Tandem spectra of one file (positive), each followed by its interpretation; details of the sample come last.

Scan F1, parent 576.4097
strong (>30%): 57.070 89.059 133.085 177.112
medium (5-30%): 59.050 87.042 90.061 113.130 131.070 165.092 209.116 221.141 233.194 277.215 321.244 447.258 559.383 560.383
The ion is C30H58NO9+. tR 908 s.

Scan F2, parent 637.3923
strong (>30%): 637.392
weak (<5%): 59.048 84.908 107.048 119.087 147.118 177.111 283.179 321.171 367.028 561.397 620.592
Ion formula probably C30H62KO11+. Another ion of the same compound would help confirm this. tR 906 s.

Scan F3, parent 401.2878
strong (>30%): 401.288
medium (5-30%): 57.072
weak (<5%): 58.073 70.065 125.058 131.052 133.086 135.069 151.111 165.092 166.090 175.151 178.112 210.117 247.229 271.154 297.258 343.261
Small ions: 165.092 C10H13O2+, 133.086 C6H13O3+, 70.065 C4H8N+. Possible markers: 133.086 (polyethylene glycol unit), 70.065 (proline immonium). Formula: undetermined. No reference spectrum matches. tR 911 s.

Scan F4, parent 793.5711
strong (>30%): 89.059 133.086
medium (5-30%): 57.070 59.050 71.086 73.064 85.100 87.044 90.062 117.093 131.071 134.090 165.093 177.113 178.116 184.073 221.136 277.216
Tentatively CCCCCCCCCCOCCOCCOCCOCCOCCOCCOCCOCCOCCOCCOCCOCCOCCOCCO or a related isomer (C38H78O15, [M+NH4]+). Likely class: Organooxygen compounds. What was isolated is the M+1 isotope of that ion. tR 904 s.

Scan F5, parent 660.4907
strong (>30%): 89.060 [C4H9O2+] 133.086 [C6H13O3+]
medium (5-30%): 57.070 [C4H9+] 71.085 [C5H11+] 73.064 [C4H9O+] 85.101 [C6H13+] 87.044 [C4H7O2+] 117.091 [C6H13O2+] 141.164 [C10H21+] 177.111 [C8H17O4+] 221.140
weak (<5%): 90.061 134.089 178.116 273.242
Tentatively CCCCCCCCCCOCCOCCOCCOCCOCCOCCOCCOCCOCCOCCOCCO or a related isomer (C32H66O12, [M+NH4]+). tR 905 s.
Structure candidates for C32H66O12 [M+NH4]+, most likely first: CCCCCCCCCCOCCOCCOCCOCCOCCOCCOCCOCCOCCOCCOCCO, p=0.60 | something else, p=0.40

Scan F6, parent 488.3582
strong (>30%): 57.070 [C4H9+] 89.060 133.086 177.112 277.215 359.207 [C18H31O7+]
medium (5-30%): 90.062 119.084 121.066 134.086 153.104 165.092 [C10H13O2+] 184.071 209.122 233.188 271.156 315.179 [C16H27O6+] 360.212
[M+NH4]+ of C26H46O7, probably CC(C)(C)CC(C)(C)c1ccc(OCCOCCOCCOCCOCCOCCO)cc1. Likely class: Benzene and substituted derivatives. tR 910 s.
Structure candidates for C26H46O7 [M+NH4]+, most likely first: CC(C)(C)CC(C)(C)c1ccc(OCCOCCOCCOCCOCCOCCO)cc1, p=0.75 | something else, p=0.25

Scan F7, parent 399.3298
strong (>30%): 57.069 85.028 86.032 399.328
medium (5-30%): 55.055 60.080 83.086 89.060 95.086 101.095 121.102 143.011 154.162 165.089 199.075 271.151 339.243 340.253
Small ions: 89.060 C4H9O2+, 85.028 C4H5O2+, 83.086 C6H11+, 57.069 C4H9+, 55.055 C4H7+. Possible markers: 85.028 (the acylcarnitine marker). Formula: undetermined. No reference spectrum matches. tR 909 s.

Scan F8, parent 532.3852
strong (>30%): 57.069 [C4H9+] 89.060 133.085 277.215 [C18H29O2+]
medium (5-30%): 87.044 [C4H7O2+] 105.000 113.130 121.067 134.084 143.015 165.092 177.113 191.106 [C12H15O2+] 209.116 [C12H17O3+] 233.189 [C16H25O+] 315.179 [C16H27O6+] 403.234 [C20H35O8+] 515.352
[M+NH4]+ of C28H50O8, probably CC(C)(C)CC(C)(C)c1ccc(OCCOCCOCCOCCOCCOCCOCCO)cc1. Likely class: Benzene and substituted derivatives. tR 910 s.
Structure candidates for C28H50O8 [M+NH4]+, most likely first: CC(C)(C)CC(C)(C)c1ccc(OCCOCCOCCOCCOCCOCCOCCO)cc1, p=0.76 | something else, p=0.24

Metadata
Instrument: 6545 Q-TOF LC/MS
Run type: pooled QC
Project: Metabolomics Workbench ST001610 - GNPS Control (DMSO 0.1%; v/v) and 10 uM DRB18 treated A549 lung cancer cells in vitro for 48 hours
